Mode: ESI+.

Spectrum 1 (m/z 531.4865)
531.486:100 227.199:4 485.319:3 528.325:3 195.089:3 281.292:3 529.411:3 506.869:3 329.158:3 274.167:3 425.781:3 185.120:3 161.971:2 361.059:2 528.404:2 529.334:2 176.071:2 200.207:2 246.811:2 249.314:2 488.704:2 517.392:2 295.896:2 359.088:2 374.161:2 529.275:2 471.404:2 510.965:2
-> Best ion formula, uncertain: C32H64N2NaO2+. This ion alone may not settle the call. Eluted at 9.7 min.

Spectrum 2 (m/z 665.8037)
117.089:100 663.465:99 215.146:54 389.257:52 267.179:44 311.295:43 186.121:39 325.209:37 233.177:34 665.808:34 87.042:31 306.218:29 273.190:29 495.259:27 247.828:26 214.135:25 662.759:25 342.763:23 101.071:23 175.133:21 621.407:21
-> Likely inorganic or metal-containing ion. This scan alone may not settle the call. (p = 0.78). Eluted at 9.9 min.

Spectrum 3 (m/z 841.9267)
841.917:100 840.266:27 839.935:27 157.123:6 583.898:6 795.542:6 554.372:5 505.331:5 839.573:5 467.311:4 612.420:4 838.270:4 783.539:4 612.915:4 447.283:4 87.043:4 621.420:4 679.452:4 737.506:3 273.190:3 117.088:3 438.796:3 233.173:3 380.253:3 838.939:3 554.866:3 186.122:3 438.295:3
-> Small ions: 157.123 C9H17O2+, 87.043 C4H7O2+. Eluted at 9.8 min.

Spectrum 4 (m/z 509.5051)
282.278:100[C18H36NO+] 254.246:98[C16H32NO+] 509.501:76[C32H65N2O2+ precursor] 281.295:29[C18H37N2+] 142.937:28 255.247:25 271.276:24 283.281:22 299.302:19[C18H39N2O+] 253.268:14 507.336:8 256.257:7 226.214:6 243.235:6 491.497:6 272.271:5 177.108:5 309.325:5[C20H41N2+] 310.316:4 506.571:4 300.308:4 169.192:4
-> Tentatively N-[2-(tetradecanoylamino)ethyl]hexadecanamide, CCCCCCCCCCCCCCCC(=O)NCCNC(=O)CCCCCCCCCCCCC or a related isomer (C32H64N2O2, [M+H]+). This scan alone may not settle the call. (p = 0.57). Eluted at 9.7 min.
Candidates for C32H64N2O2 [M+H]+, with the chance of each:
- 57% N-[2-(tetradecanoylamino)ethyl]hexadecanamide, CCCCCCCCCCCCCCCC(=O)NCCNC(=O)CCCCCCCCCCCCC
- 43% something else

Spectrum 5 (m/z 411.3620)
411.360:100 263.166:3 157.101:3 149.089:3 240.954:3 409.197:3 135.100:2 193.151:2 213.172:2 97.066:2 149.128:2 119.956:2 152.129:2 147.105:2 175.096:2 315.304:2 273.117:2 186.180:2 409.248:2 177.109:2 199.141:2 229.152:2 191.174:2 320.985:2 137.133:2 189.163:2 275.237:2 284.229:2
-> Best ion formula, uncertain: C29H47O+. This scan alone may not settle the call. Eluted at 9.6 min.

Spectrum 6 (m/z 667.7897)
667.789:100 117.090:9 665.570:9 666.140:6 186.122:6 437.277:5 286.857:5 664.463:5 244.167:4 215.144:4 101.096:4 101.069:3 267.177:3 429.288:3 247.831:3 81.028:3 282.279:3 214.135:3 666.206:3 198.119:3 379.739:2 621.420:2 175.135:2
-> Likely inorganic or metal-containing ion. This scan alone may not settle the call. (p = 0.78). Eluted at 9.9 min.

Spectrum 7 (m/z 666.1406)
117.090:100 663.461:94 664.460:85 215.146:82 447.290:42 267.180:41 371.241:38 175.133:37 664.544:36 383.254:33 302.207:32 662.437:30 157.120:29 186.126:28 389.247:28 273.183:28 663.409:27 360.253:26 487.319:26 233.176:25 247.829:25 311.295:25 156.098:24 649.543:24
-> Likely inorganic or metal-containing ion. This scan alone may not settle the call. (p = 0.78). Eluted at 9.9 min.

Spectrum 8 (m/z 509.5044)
254.247:100[C16H32NO+] 509.503:96[C32H65N2O2+ precursor] 282.280:70[C18H36NO+] 255.251:20 283.282:19 281.297:15 271.275:14[C16H35N2O+] 299.303:13[C18H39N2O+] 310.309:12[C20H40NO+] 142.936:12 225.231:9[C14H29N2+] 507.318:9 300.309:8 270.320:7 253.260:7 144.937:6 226.223:5 194.182:5 269.302:4 506.534:4 492.516:4
-> Tentatively N-[2-(tetradecanoylamino)ethyl]hexadecanamide, CCCCCCCCCCCCCCCC(=O)NCCNC(=O)CCCCCCCCCCCCC or a related isomer (C32H64N2O2, [M+H]+). This scan alone may not settle the call. (p = 0.61). Eluted at 9.7 min.
Candidates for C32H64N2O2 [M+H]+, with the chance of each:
- 61% N-[2-(tetradecanoylamino)ethyl]hexadecanamide, CCCCCCCCCCCCCCCC(=O)NCCNC(=O)CCCCCCCCCCCCC
- 39% something else

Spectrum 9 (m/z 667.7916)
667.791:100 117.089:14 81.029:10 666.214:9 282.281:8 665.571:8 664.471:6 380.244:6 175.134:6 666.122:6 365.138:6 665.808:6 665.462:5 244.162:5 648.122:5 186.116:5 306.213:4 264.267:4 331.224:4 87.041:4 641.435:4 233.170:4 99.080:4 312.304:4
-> Likely inorganic or metal-containing ion. This scan alone may not settle the call. (p = 0.77). Eluted at 9.9 min.

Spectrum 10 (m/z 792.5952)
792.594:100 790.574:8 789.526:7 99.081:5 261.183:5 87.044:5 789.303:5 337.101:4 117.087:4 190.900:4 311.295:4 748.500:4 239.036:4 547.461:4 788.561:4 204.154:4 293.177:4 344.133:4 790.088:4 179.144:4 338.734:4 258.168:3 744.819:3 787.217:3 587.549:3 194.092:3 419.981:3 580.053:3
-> Best ion formula, uncertain: C44H83NNaO9+. This ion alone may not settle the call. Eluted at 9.7 min.

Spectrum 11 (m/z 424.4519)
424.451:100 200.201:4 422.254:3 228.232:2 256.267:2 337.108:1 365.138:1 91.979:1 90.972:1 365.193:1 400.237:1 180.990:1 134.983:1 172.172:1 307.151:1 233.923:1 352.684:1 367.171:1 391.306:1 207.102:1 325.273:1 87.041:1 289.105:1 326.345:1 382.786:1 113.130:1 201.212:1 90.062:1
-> Best ion formula, uncertain: C28H58NO+. This scan alone may not settle the call. Eluted at 9.9 min.

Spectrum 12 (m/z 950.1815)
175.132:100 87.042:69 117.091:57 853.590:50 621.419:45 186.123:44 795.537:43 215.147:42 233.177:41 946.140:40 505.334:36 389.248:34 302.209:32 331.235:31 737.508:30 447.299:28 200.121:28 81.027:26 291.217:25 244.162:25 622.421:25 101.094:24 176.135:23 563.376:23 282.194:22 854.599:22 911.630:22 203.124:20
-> Best ion formula, uncertain: C40H40NO26+. Much of the strong signal is not assigned to this ion. Eluted at 9.8 min.

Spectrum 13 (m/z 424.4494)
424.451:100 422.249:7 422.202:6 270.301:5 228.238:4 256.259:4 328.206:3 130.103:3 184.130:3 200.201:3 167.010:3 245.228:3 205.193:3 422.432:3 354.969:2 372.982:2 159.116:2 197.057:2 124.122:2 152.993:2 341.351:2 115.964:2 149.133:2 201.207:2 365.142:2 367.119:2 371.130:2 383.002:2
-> Best ion formula, uncertain: C28H58NO+. This scan alone may not settle the call. Eluted at 9.9 min.

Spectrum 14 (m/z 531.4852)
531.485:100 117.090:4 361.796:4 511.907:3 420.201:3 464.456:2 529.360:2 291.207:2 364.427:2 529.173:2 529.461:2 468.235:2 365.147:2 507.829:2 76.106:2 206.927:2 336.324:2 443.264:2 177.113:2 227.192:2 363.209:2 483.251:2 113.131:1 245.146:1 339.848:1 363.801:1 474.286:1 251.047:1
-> Best ion formula, uncertain: C32H64N2NaO2+. This ion alone may not settle the call. Eluted at 9.7 min.

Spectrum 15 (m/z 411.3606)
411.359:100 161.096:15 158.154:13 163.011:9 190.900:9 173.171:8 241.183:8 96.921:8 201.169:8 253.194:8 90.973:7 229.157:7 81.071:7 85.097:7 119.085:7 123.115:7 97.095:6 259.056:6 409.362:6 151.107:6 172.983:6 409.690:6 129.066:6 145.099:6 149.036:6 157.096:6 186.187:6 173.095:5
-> Composition C29H47O+; not identified further. This scan alone may not settle the call. Eluted at 9.7 min.

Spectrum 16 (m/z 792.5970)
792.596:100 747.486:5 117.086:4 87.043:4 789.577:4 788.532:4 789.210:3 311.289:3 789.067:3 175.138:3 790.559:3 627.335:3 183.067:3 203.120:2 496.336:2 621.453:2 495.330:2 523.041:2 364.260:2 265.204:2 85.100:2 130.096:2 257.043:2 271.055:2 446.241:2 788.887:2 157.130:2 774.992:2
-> Best ion formula, uncertain: C44H83NNaO9+. This ion alone may not settle the call. Eluted at 9.7 min.

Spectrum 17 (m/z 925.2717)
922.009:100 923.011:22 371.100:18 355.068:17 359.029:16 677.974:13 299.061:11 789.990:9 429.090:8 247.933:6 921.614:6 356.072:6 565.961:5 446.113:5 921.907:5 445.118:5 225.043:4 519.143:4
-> Likely siloxane background ion. This scan alone may not settle the call. (p = 0.93). Eluted at 9.9 min.

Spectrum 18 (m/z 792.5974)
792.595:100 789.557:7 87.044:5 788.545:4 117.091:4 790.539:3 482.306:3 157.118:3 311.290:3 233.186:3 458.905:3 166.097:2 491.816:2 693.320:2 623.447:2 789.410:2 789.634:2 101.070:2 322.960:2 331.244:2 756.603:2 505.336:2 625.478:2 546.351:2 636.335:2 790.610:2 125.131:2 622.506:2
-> Best ion formula, uncertain: C44H83NNaO9+. This ion alone may not settle the call. Eluted at 9.7 min.

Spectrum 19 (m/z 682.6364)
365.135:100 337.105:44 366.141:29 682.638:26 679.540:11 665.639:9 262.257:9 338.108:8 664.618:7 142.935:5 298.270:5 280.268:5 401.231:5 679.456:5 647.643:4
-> Composition C42H84NO5+; not identified further. This scan alone may not settle the call. Eluted at 9.7 min.

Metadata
Organism: Homo sapiens
Mass spectrometer: maXis
Material: feces
Project: Danone fermentation study
Tags: fecal, fermentation, fermented foods
